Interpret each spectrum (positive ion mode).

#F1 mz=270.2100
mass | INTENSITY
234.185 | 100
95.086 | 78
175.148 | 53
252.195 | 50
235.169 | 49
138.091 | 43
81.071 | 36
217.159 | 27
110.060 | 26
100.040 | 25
Ion formula probably C15H28NO3+. RT 38.4 min.
Fragment ions: 81.071 C6H9+; 95.086 C7H11+; 100.040 C4H6NO2+; 110.060 C6H8NO+; 138.091 C8H12NO+; 175.148 C13H19+ loss of C2H9NO3; 217.159 C15H21O+ loss of 2 H2O + NH3; 234.185 C15H24NO+ loss of 2 H2O; 235.169 C15H23O2+ loss of H2O + NH3; 252.195 C15H26NO2+ loss of H2O

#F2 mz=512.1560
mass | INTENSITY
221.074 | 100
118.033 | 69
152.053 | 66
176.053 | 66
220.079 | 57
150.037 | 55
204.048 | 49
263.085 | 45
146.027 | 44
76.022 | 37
Ion formula probably C22H30N3O7S2+. RT 38.4 min.
Fragment ions: 76.022 C2H6NS+; 118.033 C4H8NOS+; 146.027 C5H8NO2S+; 150.037 C8H8NS+; 152.053 C8H10NS+; 176.053 C10H10NS+; 204.048 C11H10NOS+; 220.079 C12H14NOS+; 221.074 C11H13N2OS+

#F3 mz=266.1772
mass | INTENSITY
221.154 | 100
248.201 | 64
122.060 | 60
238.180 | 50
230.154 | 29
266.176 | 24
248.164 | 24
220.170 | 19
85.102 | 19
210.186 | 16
Ion C15H24NO3+, likely [M+H]+ of C15H23NO3; structure open. RT 38.4 min.
Fragment ions: 85.102 C6H13+; 122.060 C7H8NO+; 210.186 C13H24NO+ loss of C2O2; 220.170 C14H22NO+ loss of CH2O2; 221.154 C14H21O2+ loss of CH3NO; 230.154 C15H20NO+ loss of 2 H2O; 238.180 C14H24NO2+ loss of CO; 248.164 C15H22NO2+ loss of H2O; 266.176 C15H24NO3+ precursor

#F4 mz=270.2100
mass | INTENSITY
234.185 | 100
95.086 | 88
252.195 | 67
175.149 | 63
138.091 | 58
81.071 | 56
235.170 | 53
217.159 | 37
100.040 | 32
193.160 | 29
Ion formula probably C15H28NO3+. RT 38.4 min.
Fragment ions: 81.071 C6H9+; 95.086 C7H11+; 100.040 C4H6NO2+; 138.091 C8H12NO+; 175.149 C13H19+ loss of C2H9NO3; 193.160 C13H21O+ loss of C2H7NO2; 217.159 C15H21O+ loss of 2 H2O + NH3; 234.185 C15H24NO+ loss of 2 H2O; 235.170 C15H23O2+ loss of H2O + NH3; 252.195 C15H26NO2+ loss of H2O

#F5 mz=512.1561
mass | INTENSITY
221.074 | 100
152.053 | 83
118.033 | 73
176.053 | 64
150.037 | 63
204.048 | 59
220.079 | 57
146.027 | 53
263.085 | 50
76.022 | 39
Ion formula probably C22H30N3O7S2+. RT 38.4 min.
Fragment ions: 76.022 C2H6NS+; 118.033 C4H8NOS+; 146.027 C5H8NO2S+; 150.037 C8H8NS+; 152.053 C8H10NS+; 176.053 C10H10NS+; 204.048 C11H10NOS+; 220.079 C12H14NOS+; 221.074 C11H13N2OS+

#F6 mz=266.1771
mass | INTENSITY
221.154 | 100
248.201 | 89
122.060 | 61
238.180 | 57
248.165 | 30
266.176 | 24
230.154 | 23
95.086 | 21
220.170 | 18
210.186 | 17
Ion C15H24NO3+, likely [M+H]+ of C15H23NO3; structure open. RT 38.4 min.
Fragment ions: 95.086 C7H11+; 122.060 C7H8NO+; 210.186 C13H24NO+ loss of C2O2; 220.170 C14H22NO+ loss of CH2O2; 221.154 C14H21O2+ loss of CH3NO; 230.154 C15H20NO+ loss of 2 H2O; 238.180 C14H24NO2+ loss of CO; 248.165 C15H22NO2+ loss of H2O; 266.176 C15H24NO3+ precursor

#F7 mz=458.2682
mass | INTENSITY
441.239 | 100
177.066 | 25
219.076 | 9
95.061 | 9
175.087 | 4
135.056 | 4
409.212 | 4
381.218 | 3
Ion formula C25H36N3O5+; adduct and structure open. This scan alone may not settle the call. RT 38.4 min.
Fragment ions: 95.061 C5H7N2+; 175.087 C10H11N2O+; 177.066 C9H9N2O2+; 219.076 C11H11N2O3+; 441.239 C25H33N2O5+ loss of NH3

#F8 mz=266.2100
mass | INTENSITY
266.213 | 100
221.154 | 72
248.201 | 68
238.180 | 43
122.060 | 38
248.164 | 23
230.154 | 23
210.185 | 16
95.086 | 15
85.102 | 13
Ion formula probably C16H28NO2+. RT 38.4 min.
Fragment ions: 85.102 C6H13+; 95.086 C7H11+; 122.060 C7H8NO+; 210.185 C13H24NO+ loss of C3H4O; 221.154 C14H21O2+ loss of C2H7N; 238.180 C14H24NO2+ loss of C2H4; 248.201 C16H26NO+ loss of H2O; 266.213 C16H28NO2+ precursor

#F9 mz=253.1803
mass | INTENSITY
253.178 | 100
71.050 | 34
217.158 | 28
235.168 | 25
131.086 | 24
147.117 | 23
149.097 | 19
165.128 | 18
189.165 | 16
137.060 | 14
Mass differences fit H2O to 235.168, 2 H2O to 217.158. Fragments with one fitting formula: 149.097 C10H13O+, 147.117 C11H15+, 71.050 C4H7O+. No formula scored well. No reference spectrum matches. RT 38.4 min.

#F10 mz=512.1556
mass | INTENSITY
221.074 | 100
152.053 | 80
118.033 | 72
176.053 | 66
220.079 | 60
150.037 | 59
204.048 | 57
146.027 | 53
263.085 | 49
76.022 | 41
Ion formula probably C22H30N3O7S2+. RT 38.5 min.
Fragment ions: 76.022 C2H6NS+; 118.033 C4H8NOS+; 146.027 C5H8NO2S+; 150.037 C8H8NS+; 152.053 C8H10NS+; 176.053 C10H10NS+; 204.048 C11H10NOS+; 220.079 C12H14NOS+; 221.074 C11H13N2OS+

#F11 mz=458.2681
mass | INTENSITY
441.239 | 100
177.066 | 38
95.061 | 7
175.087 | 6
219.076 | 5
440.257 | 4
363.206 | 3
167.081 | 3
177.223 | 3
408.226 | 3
Ion formula C25H36N3O5+; adduct and structure open. This scan alone may not settle the call. RT 38.5 min.
Fragment ions: 95.061 C5H7N2+; 175.087 C10H11N2O+; 177.066 C9H9N2O2+; 219.076 C11H11N2O3+; 440.257 C25H34N3O4+ loss of H2O; 441.239 C25H33N2O5+ loss of NH3

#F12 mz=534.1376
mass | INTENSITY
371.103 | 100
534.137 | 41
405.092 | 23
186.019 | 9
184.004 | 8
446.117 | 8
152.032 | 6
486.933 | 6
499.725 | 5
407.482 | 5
Ion C22H29N3NaO7S2+, likely [M+Na]+ of C22H29N3O7S2; structure open. Class: Carboxylic acids and derivatives. RT 38.5 min.
Fragment ions: 405.092 C17H22N2NaO4S2+; 534.137 C22H29N3NaO7S2+ precursor

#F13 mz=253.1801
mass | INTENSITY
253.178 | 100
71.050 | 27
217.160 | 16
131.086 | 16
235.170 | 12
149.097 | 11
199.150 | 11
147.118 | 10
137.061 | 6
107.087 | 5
Tentative formulas, best first: C15H25O3+ (score 0.86, explains 79%). Assuming C15H25O3+: peaks explained: 235.170 C15H23O2+, 217.160 C15H21O+, 149.097 C10H13O+, 147.118 C11H15+, 137.061 C8H9O2+, 131.086 C10H11+, 107.087 C8H11+, 71.050 C4H7O+. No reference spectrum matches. RT 38.5 min.

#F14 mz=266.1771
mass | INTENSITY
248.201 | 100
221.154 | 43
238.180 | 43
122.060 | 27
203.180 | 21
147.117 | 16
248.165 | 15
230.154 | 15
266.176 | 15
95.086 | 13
Ion C15H24NO3+, likely [M+H]+ of C15H23NO3; structure open. RT 38.5 min.
Fragment ions: 95.086 C7H11+; 122.060 C7H8NO+; 147.117 C11H15+; 221.154 C14H21O2+ loss of CH3NO; 230.154 C15H20NO+ loss of 2 H2O; 238.180 C14H24NO2+ loss of CO; 248.165 C15H22NO2+ loss of H2O; 266.176 C15H24NO3+ precursor

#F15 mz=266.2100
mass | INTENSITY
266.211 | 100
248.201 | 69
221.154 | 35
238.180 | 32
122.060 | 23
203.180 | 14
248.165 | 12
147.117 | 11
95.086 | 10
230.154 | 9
Ion formula probably C16H28NO2+. RT 38.5 min.
Fragment ions: 95.086 C7H11+; 122.060 C7H8NO+; 147.117 C11H15+; 203.180 C15H23+ loss of CH5NO2; 221.154 C14H21O2+ loss of C2H7N; 238.180 C14H24NO2+ loss of C2H4; 248.201 C16H26NO+ loss of H2O; 266.211 C16H28NO2+ precursor

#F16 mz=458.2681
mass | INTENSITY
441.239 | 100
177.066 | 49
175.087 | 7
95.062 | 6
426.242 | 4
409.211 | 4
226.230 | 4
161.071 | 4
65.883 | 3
Ion formula C25H36N3O5+; adduct and structure open. This scan alone may not settle the call. RT 38.5 min.
Fragment ions: 95.062 C5H7N2+; 175.087 C10H11N2O+; 177.066 C9H9N2O2+; 409.211 C24H29N2O4+ loss of CH7NO; 426.242 C24H32N3O4+ loss of CH4O; 441.239 C25H33N2O5+ loss of NH3

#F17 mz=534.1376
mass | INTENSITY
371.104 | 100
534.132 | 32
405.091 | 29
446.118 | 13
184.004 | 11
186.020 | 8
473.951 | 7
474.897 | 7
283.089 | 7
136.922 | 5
Ion C22H29N3NaO7S2+, likely [M+Na]+ of C22H29N3O7S2; structure open. RT 38.5 min.
Fragment ions: 371.104 C17H20N2NaO4S+; 405.091 C17H22N2NaO4S2+; 534.132 C22H29N3NaO7S2+ precursor

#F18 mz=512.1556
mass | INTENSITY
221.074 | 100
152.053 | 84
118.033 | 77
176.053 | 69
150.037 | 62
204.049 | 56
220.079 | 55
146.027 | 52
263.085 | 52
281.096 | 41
Ion formula probably C22H30N3O7S2+. RT 38.5 min.
Fragment ions: 118.033 C4H8NOS+; 146.027 C5H8NO2S+; 150.037 C8H8NS+; 152.053 C8H10NS+; 176.053 C10H10NS+; 204.049 C11H10NOS+; 220.079 C12H14NOS+; 221.074 C11H13N2OS+

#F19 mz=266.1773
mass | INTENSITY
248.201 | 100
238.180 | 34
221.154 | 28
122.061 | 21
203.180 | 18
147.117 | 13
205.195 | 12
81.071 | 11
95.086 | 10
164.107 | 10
Ion C15H24NO3+, likely [M+H]+ of C15H23NO3; structure open. RT 38.5 min.

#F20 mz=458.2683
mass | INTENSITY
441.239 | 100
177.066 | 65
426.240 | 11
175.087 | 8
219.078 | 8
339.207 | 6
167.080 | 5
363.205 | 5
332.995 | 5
Ion formula C25H36N3O5+; adduct and structure open. This scan alone may not settle the call. RT 38.5 min.
Fragment ions: 175.087 C10H11N2O+; 177.066 C9H9N2O2+; 219.078 C11H11N2O3+; 339.207 C21H27N2O2+; 426.240 C24H32N3O4+ loss of CH4O; 441.239 C25H33N2O5+ loss of NH3

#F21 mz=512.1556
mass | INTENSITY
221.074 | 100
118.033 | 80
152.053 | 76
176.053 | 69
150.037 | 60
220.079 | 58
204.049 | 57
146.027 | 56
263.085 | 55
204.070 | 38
Ion formula probably C22H30N3O7S2+. RT 38.5 min.
Fragment ions: 118.033 C4H8NOS+; 146.027 C5H8NO2S+; 150.037 C8H8NS+; 152.053 C8H10NS+; 176.053 C10H10NS+; 204.049 C11H10NOS+; 204.070 C8H14NO3S+; 220.079 C12H14NOS+; 221.074 C11H13N2OS+

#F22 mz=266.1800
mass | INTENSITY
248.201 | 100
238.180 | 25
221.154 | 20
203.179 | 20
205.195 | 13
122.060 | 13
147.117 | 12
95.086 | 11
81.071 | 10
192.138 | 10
No formula scored well. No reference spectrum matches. RT 38.5 min.

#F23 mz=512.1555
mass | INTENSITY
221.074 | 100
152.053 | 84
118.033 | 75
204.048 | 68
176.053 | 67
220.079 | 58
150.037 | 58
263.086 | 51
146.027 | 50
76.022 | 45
Ion formula probably C22H30N3O7S2+. RT 38.6 min.
Fragment ions: 76.022 C2H6NS+; 118.033 C4H8NOS+; 146.027 C5H8NO2S+; 150.037 C8H8NS+; 152.053 C8H10NS+; 176.053 C10H10NS+; 204.048 C11H10NOS+; 220.079 C12H14NOS+; 221.074 C11H13N2OS+

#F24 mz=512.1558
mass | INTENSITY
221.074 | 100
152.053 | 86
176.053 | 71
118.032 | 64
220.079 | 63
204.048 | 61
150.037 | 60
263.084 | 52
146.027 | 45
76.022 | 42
Ion formula probably C22H30N3O7S2+. RT 38.6 min.
Fragment ions: 76.022 C2H6NS+; 118.032 C4H8NOS+; 146.027 C5H8NO2S+; 150.037 C8H8NS+; 152.053 C8H10NS+; 176.053 C10H10NS+; 204.048 C11H10NOS+; 220.079 C12H14NOS+; 221.074 C11H13N2OS+; 263.084 C13H15N2O2S+

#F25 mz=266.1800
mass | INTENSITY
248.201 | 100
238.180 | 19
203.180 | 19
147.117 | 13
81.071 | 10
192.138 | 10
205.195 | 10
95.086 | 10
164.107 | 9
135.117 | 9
No formula scored well. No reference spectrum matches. RT 38.6 min.

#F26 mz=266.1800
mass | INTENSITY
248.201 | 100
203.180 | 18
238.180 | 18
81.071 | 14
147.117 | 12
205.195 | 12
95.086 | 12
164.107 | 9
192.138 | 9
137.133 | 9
No formula scored well. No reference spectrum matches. RT 38.6 min.

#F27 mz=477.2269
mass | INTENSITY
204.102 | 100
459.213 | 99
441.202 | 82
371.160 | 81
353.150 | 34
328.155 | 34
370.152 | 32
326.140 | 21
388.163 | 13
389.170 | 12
Tentative formulas, best first: C24H33N2O8+ (score 0.43, explains 92%). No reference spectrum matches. RT 38.6 min.

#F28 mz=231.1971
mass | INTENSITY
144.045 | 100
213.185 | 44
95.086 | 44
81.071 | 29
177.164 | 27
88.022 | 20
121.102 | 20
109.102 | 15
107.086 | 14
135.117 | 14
Ion C13H27O3+, likely [M+H]+ of C13H26O3; structure open. RT 38.6 min.
Fragment ions: 81.071 C6H9+; 95.086 C7H11+; 107.086 C8H11+; 109.102 C8H13+; 121.102 C9H13+; 135.117 C10H15+ loss of C3H12O3; 177.164 C13H21+ loss of 3 H2O; 213.185 C13H25O2+ loss of H2O

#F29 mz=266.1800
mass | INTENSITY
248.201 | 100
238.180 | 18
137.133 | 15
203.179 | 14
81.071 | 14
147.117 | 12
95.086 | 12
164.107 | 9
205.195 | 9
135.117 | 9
No formula scored well. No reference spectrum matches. RT 38.6 min.

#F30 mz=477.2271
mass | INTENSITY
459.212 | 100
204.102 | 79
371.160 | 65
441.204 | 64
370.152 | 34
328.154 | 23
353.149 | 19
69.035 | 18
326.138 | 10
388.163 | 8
Mass differences fit 2 H2O to 441.204. Fragments with one fitting formula: 69.035 C4H5O+. Tentative formulas, best first: C24H33N2O8+ (score 0.10, explains 89%). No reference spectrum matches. RT 38.6 min.

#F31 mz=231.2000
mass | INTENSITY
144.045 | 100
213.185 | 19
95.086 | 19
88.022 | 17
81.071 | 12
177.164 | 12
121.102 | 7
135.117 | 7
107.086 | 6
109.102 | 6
No formula scored well. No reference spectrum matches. RT 38.7 min.

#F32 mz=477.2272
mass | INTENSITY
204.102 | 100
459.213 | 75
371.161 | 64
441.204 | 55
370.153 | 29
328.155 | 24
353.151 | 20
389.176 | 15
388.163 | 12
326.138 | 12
Mass differences fit 2 H2O to 441.204. Tentative formulas, best first: C24H33N2O8+ (score 0.09, explains 84%). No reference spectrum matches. RT 38.7 min.

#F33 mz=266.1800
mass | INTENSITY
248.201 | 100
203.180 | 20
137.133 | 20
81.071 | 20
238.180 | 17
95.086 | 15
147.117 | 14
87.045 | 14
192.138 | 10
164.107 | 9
No formula scored well. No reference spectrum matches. RT 38.7 min.

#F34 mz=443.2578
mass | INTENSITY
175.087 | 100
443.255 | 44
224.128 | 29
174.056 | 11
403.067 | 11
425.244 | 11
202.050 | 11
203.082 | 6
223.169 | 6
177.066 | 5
Ion formula probably C25H35N2O5+. RT 38.7 min.
Fragment ions: 174.056 C10H8NO2+; 175.087 C10H11N2O+; 177.066 C9H9N2O2+; 202.050 C11H8NO3+; 203.082 C11H11N2O2+; 223.169 C14H23O2+; 224.128 C12H18NO3+; 425.244 C25H33N2O4+ loss of H2O; 443.255 C25H35N2O5+ precursor

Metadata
Organism or sample type: Streptomyces coelicolor
Instrument: Diones UltiMate 3000
Preparation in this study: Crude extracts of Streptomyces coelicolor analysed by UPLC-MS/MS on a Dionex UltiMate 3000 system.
Dataset: Streptomyces data August 2019
